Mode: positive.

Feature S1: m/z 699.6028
{69.0693:261 "C5H9+" / 70.9834:115 / 71.0858:252 "C5H11+" / 73.0280:860 "C3H5O2+" / 77.0062:100 "C2H5OS+" / 85.1024:126 / 89.0031:127 / 97.0992:139 / 98.1010:172 / 105.0009:999 "C3H5O2S+" / 155.1760:73 / 157.1227:76 "C9H17O2+" / 195.0318:28 / 357.2864:180 / 429.3047:86 "C24H45O4S+"}
-> Likely formula C42H82O5S ([M+H]+, ion C42H83O5S+). tR 647 s.
Candidates for C42H82O5S [M+H]+, with the chance of each: octadecyl 3-(3-octadecoxy-3-oxopropyl)sulfinylpropanoate, CCCCCCCCCCCCCCCCCCOC(=O)CCS(=O)CCC(=O)OCCCCCCCCCCCCCCCCCC, p=30%; CC(C)CCCCCCCCCCCCCCCOC(=O)CC[S+]([O-])CCC(=O)OCCCCCCCCCCCCCCCC(C)C (in silico), p=3%; not listed, p=67%

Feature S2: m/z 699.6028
{61.0105:86 "C2H5S+" / 71.0860:196 "C5H11+" / 89.0034:45 / 97.1013:118 "C7H13+" / 98.1037:82 / 105.0027:91 / 111.1136:71 / 115.0198:56 / 357.2852:112 / 358.2343:28 / 375.2899:46 / 429.3039:299 "C24H45O4S+" / 447.3119:42 "C24H47O5S+" / 683.6073:99 / 699.5950:999 "precursor"}
-> Likely formula C42H82O5S ([M+H]+, ion C42H83O5S+). This scan alone may not settle the call. tR 647 s.
Candidates for C42H82O5S [M+H]+, with the chance of each: octadecyl 3-(3-octadecoxy-3-oxopropyl)sulfinylpropanoate, CCCCCCCCCCCCCCCCCCOC(=O)CCS(=O)CCC(=O)OCCCCCCCCCCCCCCCCCC, p=30%; CC(C)CCCCCCCCCCCCCCCOC(=O)CC[S+]([O-])CCC(=O)OCCCCCCCCCCCCCCCC(C)C (in silico), p=3%; not listed, p=67%

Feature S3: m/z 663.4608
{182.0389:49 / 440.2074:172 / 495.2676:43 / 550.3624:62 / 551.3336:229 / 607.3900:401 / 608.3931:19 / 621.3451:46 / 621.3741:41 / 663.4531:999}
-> The ion is C42H64O4P+. This scan alone may not settle the call. tR 648 s.

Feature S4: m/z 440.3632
{85.1006:336 "C6H13+" / 86.1038:183 / 86.1134:42 / 89.0594:999 "C4H9O2+" / 133.0857:287 "C6H13O3+" / 166.0959:100 / 283.1681:209 / 396.9799:52 / 411.2622:36}
-> [M+NH4]+ of C22H46O7; a weak lead is CCCCCCCCCCOCCOCCOCCOCCOCCOCCO or something close to it. Class: Organooxygen compounds. tR 654 s.
Candidates for C22H46O7 [M+NH4]+, with the chance of each: CCCCCCCCCCOCCOCCOCCOCCOCCOCCO, p=29%; not listed, p=71%

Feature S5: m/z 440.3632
{85.1003:93 "C6H13+" / 89.0596:626 "C4H9O2+" / 133.0862:321 "C6H13O3+" / 151.0944:71 / 177.1055:73 / 239.1472:164 "C10H23O6+" / 278.1818:67 / 283.1772:999 / 283.7346:40 / 423.3331:221 "C22H47O7+ (NH3 lost)" / 440.3573:52 "precursor"}
-> The ion is C22H50NO7+. Class: Organooxygen compounds. tR 654 s.

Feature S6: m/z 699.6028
{69.0670:132 / 71.0853:292 "C5H11+" / 73.0279:196 "C3H5O2+" / 83.0838:275 / 85.1009:251 "C6H13+" / 89.0048:376 "C3H5OS+" / 97.1017:120 "C7H13+" / 105.0001:999 "C3H5O2S+" / 159.0094:218 / 183.2127:53 / 357.2865:455 / 413.3038:83 / 427.3000:93 / 560.2720:169 / 699.5982:390 "precursor"}
-> Likely formula C42H82O5S ([M+H]+, ion C42H83O5S+). tR 663 s.
Candidates for C42H82O5S [M+H]+, with the chance of each: octadecyl 3-(3-octadecoxy-3-oxopropyl)sulfinylpropanoate, CCCCCCCCCCCCCCCCCCOC(=O)CCS(=O)CCC(=O)OCCCCCCCCCCCCCCCCCC, p=30%; CC(C)CCCCCCCCCCCCCCCOC(=O)CC[S+]([O-])CCC(=O)OCCCCCCCCCCCCCCCC(C)C (in silico), p=3%; not listed, p=67%

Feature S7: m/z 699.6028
{81.0306:86 / 83.0861:419 "C6H11+" / 85.1034:131 / 97.1024:119 / 105.0008:283 "C3H5O2S+" / 143.0152:47 "C6H7O2S+" / 153.1647:159 / 175.1133:55 / 189.0920:167 "C12H13O2+" / 314.3399:159 / 357.2819:91 "C21H41O2S+" / 375.8824:97 / 413.3020:82 / 429.3007:426 "C24H45O4S+" / 537.4868:158 "C34H65O4+" / 699.5950:999 "precursor"}
-> Likely formula C42H82O5S ([M+H]+, ion C42H83O5S+). This scan alone may not settle the call. tR 664 s.
Candidates for C42H82O5S [M+H]+, with the chance of each: octadecyl 3-(3-octadecoxy-3-oxopropyl)sulfinylpropanoate, CCCCCCCCCCCCCCCCCCOC(=O)CCS(=O)CCC(=O)OCCCCCCCCCCCCCCCCCC, p=30%; CC(C)CCCCCCCCCCCCCCCOC(=O)CC[S+]([O-])CCC(=O)OCCCCCCCCCCCCCCCC(C)C (in silico), p=3%; not listed, p=67%

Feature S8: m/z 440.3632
{71.0859:302 "C5H11+" / 89.0602:838 "C4H9O2+" / 100.1119:112 / 133.0862:647 "C6H13O3+" / 177.1100:39 / 240.1498:67 / 283.1749:999 "C12H27O7+" / 423.3332:696 "C22H47O7+ (NH3 lost)" / 424.3277:112 "C21H46NO7+ (CH4 lost)"}
-> [M+NH4]+ of C22H46O7; a weak lead is CCCCCCCCCCOCCOCCOCCOCCOCCOCCO or something close to it. Class: Organooxygen compounds. tR 670 s.
Candidates for C22H46O7 [M+NH4]+, with the chance of each: CCCCCCCCCCOCCOCCOCCOCCOCCOCCO, p=42%; CCCCCCCCC(C)OCCOCCOCCOCCOCCOCCO (in silico), p=5%; CCCCCC(CCC)COCCOCCOCCOCCOCCOCCO, p=5%; not listed, p=48%

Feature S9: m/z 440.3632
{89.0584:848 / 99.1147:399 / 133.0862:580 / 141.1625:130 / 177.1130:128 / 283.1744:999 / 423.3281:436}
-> Ion formula probably C22H50NO7+. This scan alone may not settle the call. tR 687 s.

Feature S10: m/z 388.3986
{89.0588:53 / 91.0562:27 / 264.2395:16 / 296.3322:101 "C20H42N+ (C7H8 lost)" / 347.1824:5 / 388.3939:999 "precursor"}
-> Likely N-Benzyldimethylstearyl ammonium, CCCCCCCCCCCCCCCCCC[N+](C)(C)Cc1ccccc1 or a close isomer (C27H50N, [M]+). Class: Benzene and substituted derivatives. tR 695 s.
Candidates for C27H50N [M]+, with the chance of each: N-Benzyldimethylstearyl ammonium, CCCCCCCCCCCCCCCCCC[N+](C)(C)Cc1ccccc1, p=44%; benzyl-methyl-octyl-undecylazanium, CCCCCCCCCCC[N+](C)(CCCCCCCC)Cc1ccccc1, p=22%; benzyl-(2-ethylhexadecyl)-dimethylazanium, CCCCCCCCCCCCCCC(CC)C[N+](C)(C)Cc1ccccc1, p=4%; benzyl-dimethyl-(2-methylheptadecyl)azanium, CCCCCCCCCCCCCCCC(C)C[N+](C)(C)Cc1ccccc1, p=3%; not listed, p=27%

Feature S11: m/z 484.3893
{71.0851:313 "C5H11+" / 89.0597:999 "C4H9O2+" / 97.0660:198 / 101.0588:183 "C5H9O2+" / 133.0866:439 "C6H13O3+" / 177.1110:170 "C8H17O4+" / 227.0853:53 / 327.2006:73 "C14H31O8+"}
-> [M+NH4]+ of C24H50O8; a weak lead is CCCCCCCCCCOCCOCCOCCOCCOCCOCCOCCO or something close to it. Class: Organooxygen compounds. tR 696 s.
Candidates for C24H50O8 [M+NH4]+, with the chance of each: CCCCCCCCCCOCCOCCOCCOCCOCCOCCOCCO, p=37%; CC(C)CCCCCCCOCCOCCOCCOCCOCCOCCOCCO, p=3%; not listed, p=60%

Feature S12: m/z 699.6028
{69.0692:230 "C5H9+" / 71.0853:678 "C5H11+" / 73.0270:61 / 85.1006:200 "C6H13+" / 89.0035:41 / 97.1010:629 "C7H13+" / 99.1184:214 / 105.0000:999 "C3H5O2S+" / 106.1065:32 / 111.1171:358 "C8H15+" / 123.0085:50 / 143.0152:360 "C6H7O2S+" / 159.0115:135 "C6H7O3S+" / 177.0173:94 / 357.2817:147 "C21H41O2S+" / 375.3096:171 / 429.3033:316 "C24H45O4S+" / 584.4174:70}
-> Ion formula probably C42H83O5S+. tR 697 s.
Candidates for C42H82O5S [M+H]+, with the chance of each: octadecyl 3-(3-octadecoxy-3-oxopropyl)sulfinylpropanoate, CCCCCCCCCCCCCCCCCCOC(=O)CCS(=O)CCC(=O)OCCCCCCCCCCCCCCCCCC, p=8%; CCCCCCCCCCCCCCCCCCOC(=O)CCSCCC(=O)OCCCCCCCCCCCCCCCCCCO (in silico), p=4%; CC(C)CCCCCCCCCCCCCCCOC(=O)CC[S+]([O-])CCC(=O)OCCCCCCCCCCCCCCCC(C)C (in silico), p=4%; not listed, p=84%

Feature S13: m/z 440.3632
{71.0860:163 "C5H11+" / 85.1004:90 "C6H13+" / 89.0600:999 "C4H9O2+" / 97.1012:125 "C7H13+" / 101.0206:66 / 133.0859:121 "C6H13O3+" / 440.3610:33 "precursor"}
-> [M+NH4]+ of C22H46O7; a weak lead is CCCCCCCCCCOCCOCCOCCOCCOCCOCCO or something close to it. Class: Organooxygen compounds. tR 703 s.
Candidates for C22H46O7 [M+NH4]+, with the chance of each: CCCCCCCCCCOCCOCCOCCOCCOCCOCCO, p=30%; not listed, p=70%

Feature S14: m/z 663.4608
{121.0498:50 / 551.3277:81 "C34H48O4P+" / 607.3865:302 "C38H56O4P+ (C4H8 lost)" / 663.4523:999 "precursor"}
-> [M+H]+ of C42H63O4P; best candidate, uncertain: Tris(2,4-di-tert-butylphenyl)phosphate, CC(C)(C)c1ccc(OP(=O)(Oc2ccc(C(C)(C)C)cc2C(C)(C)C)Oc2ccc(C(C)(C)C)cc2C(C)(C)C)c(C(C)(C)C)c1. Class: Organic phosphoric acids and derivatives. tR 714 s.
Candidates for C42H63O4P [M+H]+, with the chance of each: Tris(2,4-di-tert-butylphenyl)phosphate, CC(C)(C)c1ccc(OP(=O)(Oc2ccc(C(C)(C)C)cc2C(C)(C)C)Oc2ccc(C(C)(C)C)cc2C(C)(C)C)c(C(C)(C)C)c1, p=65%; CC(C)(C)c1cc(OP(=O)(Oc2ccc(C(C)(C)C)cc2C(C)(C)C)Oc2ccc(C(C)(C)C)cc2C(C)(C)C)cc(C(C)(C)C)c1, p=4%; tris[3,5-di(butan-2-yl)phenyl] phosphate, CCC(C)c1cc(OP(=O)(Oc2cc(C(C)CC)cc(C(C)CC)c2)Oc2cc(C(C)CC)cc(C(C)CC)c2)cc(C(C)CC)c1, p=4%; not listed, p=27%

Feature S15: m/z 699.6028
{71.0858:96 "C5H11+" / 83.0859:245 "C6H11+" / 85.1007:293 "C6H13+" / 97.0981:159 / 104.9999:999 "C3H5O2S+" / 111.1149:130 / 112.1189:54 / 120.9924:23 / 123.0111:89 "C3H7O3S+" / 177.0209:47 "C6H9O4S+" / 413.3016:72 / 429.2323:30 / 429.3028:247 "C24H45O4S+" / 699.5977:266 "precursor"}
-> Ion formula probably C42H83O5S+. tR 731 s.
Candidates for C42H82O5S [M+H]+, with the chance of each: octadecyl 3-(3-octadecoxy-3-oxopropyl)sulfinylpropanoate, CCCCCCCCCCCCCCCCCCOC(=O)CCS(=O)CCC(=O)OCCCCCCCCCCCCCCCCCC, p=23%; CC(C)CCCCCCCCCCCCCCCOC(=O)CC[S+]([O-])CCC(=O)OCCCCCCCCCCCCCCCC(C)C (in silico), p=3%; not listed, p=74%

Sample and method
Mass spectrometer: 6560 Q-TOF LC/MS
Preparation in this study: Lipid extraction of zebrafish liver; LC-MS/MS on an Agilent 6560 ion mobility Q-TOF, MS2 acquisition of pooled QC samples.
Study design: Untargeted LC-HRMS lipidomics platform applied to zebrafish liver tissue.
Run type: pooled QC
Data set: Lipidomics of zebrafish liver tissues
